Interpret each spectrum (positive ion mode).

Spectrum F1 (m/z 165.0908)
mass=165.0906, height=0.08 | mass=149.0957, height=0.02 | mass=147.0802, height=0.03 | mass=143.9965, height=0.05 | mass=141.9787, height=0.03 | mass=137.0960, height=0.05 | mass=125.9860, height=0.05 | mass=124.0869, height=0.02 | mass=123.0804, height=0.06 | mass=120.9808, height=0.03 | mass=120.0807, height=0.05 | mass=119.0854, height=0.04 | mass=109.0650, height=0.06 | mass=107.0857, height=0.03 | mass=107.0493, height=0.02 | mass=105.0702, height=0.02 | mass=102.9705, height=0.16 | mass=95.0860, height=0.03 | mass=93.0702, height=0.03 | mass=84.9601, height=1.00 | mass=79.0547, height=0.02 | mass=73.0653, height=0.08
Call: Fragment formulas: 137.0960 C9H13O+, 123.0804 C8H11O+, 109.0650 C7H9O+, 73.0653 C4H9O+. The ion is C10H13O2+. Much of the strong signal is not assigned to this ion. It comes off at 117 s.

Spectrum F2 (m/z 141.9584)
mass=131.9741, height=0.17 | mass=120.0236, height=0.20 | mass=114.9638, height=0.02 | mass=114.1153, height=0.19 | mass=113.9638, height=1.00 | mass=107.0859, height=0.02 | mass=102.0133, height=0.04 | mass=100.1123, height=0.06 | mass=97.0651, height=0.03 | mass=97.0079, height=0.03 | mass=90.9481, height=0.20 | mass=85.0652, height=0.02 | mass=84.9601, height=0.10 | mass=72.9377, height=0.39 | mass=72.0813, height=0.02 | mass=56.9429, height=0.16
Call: Likely inorganic or metal-containing ion. It comes off at 117 s.

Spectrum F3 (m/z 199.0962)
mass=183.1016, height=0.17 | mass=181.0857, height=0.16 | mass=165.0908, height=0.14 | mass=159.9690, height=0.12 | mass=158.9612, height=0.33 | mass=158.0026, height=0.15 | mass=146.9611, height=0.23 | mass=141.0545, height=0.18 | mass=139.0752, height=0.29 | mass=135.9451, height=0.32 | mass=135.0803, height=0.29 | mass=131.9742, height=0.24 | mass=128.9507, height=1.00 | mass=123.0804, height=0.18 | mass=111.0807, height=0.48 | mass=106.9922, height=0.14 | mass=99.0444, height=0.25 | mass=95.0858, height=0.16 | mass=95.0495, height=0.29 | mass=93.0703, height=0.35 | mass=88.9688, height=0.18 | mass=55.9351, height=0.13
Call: Precursor loses H2O to 181.0857, C2H4O2 to 139.0752, CH2O2 + H2O to 135.0803. Ion formula probably C10H15O4+. It comes off at 120 s.

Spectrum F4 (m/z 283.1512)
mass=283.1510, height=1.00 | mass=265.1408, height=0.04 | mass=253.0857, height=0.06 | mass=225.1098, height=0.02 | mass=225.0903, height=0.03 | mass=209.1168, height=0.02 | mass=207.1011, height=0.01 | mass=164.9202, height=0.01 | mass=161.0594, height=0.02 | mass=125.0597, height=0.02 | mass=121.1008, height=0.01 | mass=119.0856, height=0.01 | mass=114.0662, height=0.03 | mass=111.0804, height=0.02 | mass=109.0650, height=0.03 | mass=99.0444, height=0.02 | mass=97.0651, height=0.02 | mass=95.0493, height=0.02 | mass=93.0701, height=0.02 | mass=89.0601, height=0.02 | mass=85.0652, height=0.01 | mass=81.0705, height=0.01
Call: Precursor loses H2O to 265.1408. Ion formula probably C13H24NaO5+. A better scan would help confirm this. It comes off at 121 s.

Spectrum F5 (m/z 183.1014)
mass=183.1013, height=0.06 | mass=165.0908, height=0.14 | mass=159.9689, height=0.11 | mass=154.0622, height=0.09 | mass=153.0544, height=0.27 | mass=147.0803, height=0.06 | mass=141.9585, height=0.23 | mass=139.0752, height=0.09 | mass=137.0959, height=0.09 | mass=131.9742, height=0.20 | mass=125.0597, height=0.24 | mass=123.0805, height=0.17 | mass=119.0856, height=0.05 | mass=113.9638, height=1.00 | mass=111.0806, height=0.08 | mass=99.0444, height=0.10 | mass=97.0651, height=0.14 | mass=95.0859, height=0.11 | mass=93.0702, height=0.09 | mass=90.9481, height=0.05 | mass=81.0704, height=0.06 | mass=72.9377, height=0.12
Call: Precursor loses H2O to 165.0908, C2H4O2 to 123.0805. Likely formula C10H14O3 ([M+H]+, ion C10H15O3+). Much of the strong signal is not assigned to this ion. It comes off at 124 s.

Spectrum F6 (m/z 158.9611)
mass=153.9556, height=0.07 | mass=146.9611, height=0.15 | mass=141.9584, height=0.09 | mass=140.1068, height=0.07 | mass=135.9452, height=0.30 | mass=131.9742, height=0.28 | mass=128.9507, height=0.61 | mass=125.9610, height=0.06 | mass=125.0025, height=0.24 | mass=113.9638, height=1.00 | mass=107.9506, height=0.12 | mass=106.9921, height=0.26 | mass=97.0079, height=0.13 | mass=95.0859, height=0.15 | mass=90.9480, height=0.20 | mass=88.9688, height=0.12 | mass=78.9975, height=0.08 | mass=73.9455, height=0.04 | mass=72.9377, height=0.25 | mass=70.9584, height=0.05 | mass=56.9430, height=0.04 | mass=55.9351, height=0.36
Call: Likely inorganic or metal-containing ion. It comes off at 125 s.

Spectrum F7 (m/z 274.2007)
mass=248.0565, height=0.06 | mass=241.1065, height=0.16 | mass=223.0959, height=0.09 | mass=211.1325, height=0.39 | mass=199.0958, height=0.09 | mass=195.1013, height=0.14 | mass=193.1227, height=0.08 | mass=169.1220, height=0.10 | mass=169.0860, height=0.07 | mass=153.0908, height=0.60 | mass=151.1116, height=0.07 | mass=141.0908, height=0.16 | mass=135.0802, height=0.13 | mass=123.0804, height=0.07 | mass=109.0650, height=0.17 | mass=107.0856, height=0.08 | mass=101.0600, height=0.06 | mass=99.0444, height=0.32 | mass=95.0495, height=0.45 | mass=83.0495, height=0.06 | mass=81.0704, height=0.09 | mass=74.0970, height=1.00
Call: Ion formula probably C14H28NO4+. A better scan would help confirm this. It comes off at 125 s.

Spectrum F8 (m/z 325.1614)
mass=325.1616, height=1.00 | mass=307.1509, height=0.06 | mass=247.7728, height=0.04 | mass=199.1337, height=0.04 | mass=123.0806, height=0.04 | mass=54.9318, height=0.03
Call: Precursor loses H2O to 307.1509. Ion formula probably C15H26NaO6+. It comes off at 128 s.

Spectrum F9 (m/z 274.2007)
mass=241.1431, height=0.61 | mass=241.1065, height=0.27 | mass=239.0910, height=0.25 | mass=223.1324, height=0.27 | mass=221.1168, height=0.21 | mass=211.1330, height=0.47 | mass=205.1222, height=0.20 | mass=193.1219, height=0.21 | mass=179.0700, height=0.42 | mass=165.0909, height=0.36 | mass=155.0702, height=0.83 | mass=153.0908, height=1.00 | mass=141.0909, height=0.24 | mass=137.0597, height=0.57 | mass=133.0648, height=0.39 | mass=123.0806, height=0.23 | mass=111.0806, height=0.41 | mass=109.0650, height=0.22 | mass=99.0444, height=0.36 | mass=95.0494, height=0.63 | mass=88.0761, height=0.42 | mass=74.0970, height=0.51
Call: Ion formula probably C14H28NO4+. A better scan would help confirm this. It comes off at 135 s.

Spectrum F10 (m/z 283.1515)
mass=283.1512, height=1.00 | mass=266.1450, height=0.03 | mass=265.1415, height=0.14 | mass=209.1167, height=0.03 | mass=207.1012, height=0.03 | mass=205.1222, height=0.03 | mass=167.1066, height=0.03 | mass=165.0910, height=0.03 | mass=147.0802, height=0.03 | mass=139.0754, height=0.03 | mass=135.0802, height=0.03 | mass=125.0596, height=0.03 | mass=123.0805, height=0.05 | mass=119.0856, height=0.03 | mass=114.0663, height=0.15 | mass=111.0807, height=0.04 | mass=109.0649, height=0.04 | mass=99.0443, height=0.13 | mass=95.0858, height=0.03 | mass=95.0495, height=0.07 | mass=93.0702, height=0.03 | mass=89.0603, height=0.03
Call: Precursor loses H2O to 265.1415. Likely formula C13H24O5 ([M+Na]+, ion C13H24NaO5+). A better scan would help confirm this. It comes off at 135 s.

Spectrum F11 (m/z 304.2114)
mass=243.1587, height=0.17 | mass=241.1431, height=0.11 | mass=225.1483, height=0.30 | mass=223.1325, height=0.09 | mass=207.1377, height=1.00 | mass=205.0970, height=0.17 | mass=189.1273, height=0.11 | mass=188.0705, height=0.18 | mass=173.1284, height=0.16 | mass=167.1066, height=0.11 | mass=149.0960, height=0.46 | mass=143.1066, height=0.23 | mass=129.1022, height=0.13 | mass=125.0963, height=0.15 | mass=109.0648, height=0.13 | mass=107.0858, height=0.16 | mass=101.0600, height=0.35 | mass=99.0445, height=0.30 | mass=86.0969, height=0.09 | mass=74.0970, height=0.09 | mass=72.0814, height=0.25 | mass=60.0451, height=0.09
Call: Ion formula probably C15H30NO5+. A better scan would help confirm this. It comes off at 140 s.

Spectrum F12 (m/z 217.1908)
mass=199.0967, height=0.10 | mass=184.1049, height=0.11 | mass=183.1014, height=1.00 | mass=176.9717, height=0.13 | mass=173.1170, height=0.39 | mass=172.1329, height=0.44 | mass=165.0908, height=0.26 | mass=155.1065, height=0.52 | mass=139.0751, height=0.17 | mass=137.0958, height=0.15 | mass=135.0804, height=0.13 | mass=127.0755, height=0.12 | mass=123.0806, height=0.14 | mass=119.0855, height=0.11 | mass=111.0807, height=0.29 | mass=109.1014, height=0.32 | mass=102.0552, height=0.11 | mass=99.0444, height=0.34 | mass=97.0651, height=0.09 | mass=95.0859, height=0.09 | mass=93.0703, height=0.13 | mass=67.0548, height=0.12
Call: Precursor loses C2H7N to 172.1329. Ion formula probably C11H25N2O2+. Another ion of the same compound would help confirm this. Much of the strong signal is not assigned to this ion. It comes off at 140 s.

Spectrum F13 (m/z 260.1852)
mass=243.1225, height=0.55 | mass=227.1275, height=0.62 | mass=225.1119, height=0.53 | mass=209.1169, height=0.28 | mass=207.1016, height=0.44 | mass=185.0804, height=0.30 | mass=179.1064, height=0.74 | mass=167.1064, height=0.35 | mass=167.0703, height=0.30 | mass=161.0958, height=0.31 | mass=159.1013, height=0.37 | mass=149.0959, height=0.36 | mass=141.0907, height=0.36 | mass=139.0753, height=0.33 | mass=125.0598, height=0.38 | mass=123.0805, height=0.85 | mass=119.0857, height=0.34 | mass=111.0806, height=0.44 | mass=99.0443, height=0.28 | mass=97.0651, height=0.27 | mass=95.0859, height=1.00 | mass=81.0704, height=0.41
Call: Likely formula C13H22O4 ([M+NH4]+, ion C13H26NO4+). It comes off at 144 s.

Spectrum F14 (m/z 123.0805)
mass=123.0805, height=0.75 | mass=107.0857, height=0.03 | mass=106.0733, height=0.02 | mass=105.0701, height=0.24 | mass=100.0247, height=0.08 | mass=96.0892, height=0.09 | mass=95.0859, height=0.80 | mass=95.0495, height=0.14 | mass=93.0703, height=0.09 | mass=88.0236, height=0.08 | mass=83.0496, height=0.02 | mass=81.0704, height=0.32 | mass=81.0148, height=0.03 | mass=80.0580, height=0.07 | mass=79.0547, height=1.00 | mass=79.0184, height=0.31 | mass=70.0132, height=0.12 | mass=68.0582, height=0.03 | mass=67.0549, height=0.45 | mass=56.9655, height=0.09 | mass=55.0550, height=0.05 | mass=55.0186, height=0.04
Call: Precursor loses H2O to 105.0701, CO to 95.0859, C2H4 to 95.0495, C2H2O to 81.0704. Likely formula C8H10O ([M+H]+, ion C8H11O+). It comes off at 146 s.

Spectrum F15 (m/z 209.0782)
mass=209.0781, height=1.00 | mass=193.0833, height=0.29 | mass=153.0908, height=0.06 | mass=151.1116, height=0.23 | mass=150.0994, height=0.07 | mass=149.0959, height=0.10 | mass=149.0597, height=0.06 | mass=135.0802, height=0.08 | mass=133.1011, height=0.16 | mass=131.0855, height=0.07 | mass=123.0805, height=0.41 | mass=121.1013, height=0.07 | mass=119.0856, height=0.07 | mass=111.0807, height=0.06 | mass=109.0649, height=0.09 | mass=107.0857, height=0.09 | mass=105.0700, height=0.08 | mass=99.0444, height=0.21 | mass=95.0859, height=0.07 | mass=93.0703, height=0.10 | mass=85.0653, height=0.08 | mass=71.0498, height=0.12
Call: Likely formula C9H14O4 ([M+Na]+, ion C9H14NaO4+). A better scan would help confirm this. It comes off at 146 s.

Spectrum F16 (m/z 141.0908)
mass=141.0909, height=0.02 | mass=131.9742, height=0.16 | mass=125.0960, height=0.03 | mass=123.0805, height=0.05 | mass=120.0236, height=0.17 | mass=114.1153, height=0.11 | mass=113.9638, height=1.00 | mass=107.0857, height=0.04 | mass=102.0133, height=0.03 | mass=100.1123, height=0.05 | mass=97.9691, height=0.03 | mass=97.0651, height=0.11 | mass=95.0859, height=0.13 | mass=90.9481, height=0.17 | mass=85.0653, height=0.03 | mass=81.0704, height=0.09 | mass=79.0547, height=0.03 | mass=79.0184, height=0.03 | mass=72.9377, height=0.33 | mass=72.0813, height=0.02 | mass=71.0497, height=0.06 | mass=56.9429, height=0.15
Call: Precursor loses CH2O2 to 95.0859. The ion is C8H13O2+. A better scan would help confirm this. Much of the strong signal is not assigned to this ion. It comes off at 147 s.

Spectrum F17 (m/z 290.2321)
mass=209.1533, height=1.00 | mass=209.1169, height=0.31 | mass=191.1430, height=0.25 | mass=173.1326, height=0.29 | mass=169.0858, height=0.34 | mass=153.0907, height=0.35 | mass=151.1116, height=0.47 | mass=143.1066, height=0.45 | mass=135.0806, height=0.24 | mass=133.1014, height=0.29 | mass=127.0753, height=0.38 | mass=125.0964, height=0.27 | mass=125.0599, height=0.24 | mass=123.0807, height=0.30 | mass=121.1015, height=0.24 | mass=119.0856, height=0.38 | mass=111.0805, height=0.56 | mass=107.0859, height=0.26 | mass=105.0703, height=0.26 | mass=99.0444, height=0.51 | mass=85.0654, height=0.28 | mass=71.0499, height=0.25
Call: Peaks explained: 209.1533 C13H21O2+, 151.1116 C10H15O+, 111.0805 C7H11O+, 99.0444 C5H7O2+. Ion formula probably C15H32NO4+. It comes off at 148 s.

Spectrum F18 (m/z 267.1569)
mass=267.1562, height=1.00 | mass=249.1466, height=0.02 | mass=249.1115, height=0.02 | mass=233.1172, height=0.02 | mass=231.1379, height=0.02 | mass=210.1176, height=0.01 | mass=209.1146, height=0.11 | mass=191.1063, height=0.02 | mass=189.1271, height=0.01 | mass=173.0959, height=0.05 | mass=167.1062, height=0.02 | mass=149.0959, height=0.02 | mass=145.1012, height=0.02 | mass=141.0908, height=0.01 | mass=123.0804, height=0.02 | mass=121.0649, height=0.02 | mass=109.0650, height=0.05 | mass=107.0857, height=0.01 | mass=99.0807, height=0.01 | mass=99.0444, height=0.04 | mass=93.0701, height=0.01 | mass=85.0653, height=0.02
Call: Precursor loses H2O to 249.1466. Ion formula probably C13H24NaO4+. A better scan would help confirm this. It comes off at 148 s.

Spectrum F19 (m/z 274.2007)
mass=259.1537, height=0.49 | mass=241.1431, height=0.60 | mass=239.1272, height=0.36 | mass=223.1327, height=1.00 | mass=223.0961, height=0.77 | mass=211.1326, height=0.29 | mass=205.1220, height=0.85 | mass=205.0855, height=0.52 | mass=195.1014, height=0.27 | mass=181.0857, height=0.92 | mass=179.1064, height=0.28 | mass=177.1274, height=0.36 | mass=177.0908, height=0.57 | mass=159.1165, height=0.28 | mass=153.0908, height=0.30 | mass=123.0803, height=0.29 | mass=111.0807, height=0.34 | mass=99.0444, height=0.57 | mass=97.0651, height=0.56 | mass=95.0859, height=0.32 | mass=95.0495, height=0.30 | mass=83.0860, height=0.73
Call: Ion formula probably C14H28NO4+. Another ion of the same compound would help confirm this. It comes off at 149 s.

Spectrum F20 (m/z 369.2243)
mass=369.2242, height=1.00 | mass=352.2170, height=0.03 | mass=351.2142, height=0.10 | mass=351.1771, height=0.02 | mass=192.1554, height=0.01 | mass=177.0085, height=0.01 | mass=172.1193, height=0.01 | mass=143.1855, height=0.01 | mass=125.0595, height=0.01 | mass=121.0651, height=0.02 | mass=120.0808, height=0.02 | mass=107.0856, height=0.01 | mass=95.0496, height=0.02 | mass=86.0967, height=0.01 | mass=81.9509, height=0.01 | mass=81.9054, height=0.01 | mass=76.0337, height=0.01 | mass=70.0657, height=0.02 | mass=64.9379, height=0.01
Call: Precursor loses H2O to 351.2142. Low-mass fragments fit 172.1193 C6H14N5O+, 121.0651 C8H9O+, 120.0808 C8H10N+, 95.0496 C6H7O+, 70.0657 C4H8N+. No confident formula. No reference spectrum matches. It comes off at 152 s.

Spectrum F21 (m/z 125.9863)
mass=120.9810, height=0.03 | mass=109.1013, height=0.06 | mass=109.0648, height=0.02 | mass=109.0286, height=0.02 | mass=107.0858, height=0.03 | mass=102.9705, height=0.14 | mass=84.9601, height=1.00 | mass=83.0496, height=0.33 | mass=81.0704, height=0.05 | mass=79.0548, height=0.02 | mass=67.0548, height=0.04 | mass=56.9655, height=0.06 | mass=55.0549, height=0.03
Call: No confident formula. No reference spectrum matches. It comes off at 152 s.

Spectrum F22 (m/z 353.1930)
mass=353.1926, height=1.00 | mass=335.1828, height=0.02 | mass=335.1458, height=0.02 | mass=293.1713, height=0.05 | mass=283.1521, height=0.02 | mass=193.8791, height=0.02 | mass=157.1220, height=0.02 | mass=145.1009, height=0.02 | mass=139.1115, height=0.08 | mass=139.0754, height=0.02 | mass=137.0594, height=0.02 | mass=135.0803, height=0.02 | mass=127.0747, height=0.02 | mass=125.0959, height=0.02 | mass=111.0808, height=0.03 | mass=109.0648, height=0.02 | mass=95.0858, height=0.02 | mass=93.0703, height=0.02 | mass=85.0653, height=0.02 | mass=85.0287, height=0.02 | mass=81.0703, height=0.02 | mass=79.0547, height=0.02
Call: Precursor loses H2O to 335.1828. Ion formula probably C17H30NaO6+. A better scan would help confirm this. It comes off at 157 s.

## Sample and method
Organism: Homo sapiens
Instrument: Q Exactive
Study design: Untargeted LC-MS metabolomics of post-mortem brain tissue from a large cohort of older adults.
Sample metadata: material: brain tissue
Dataset: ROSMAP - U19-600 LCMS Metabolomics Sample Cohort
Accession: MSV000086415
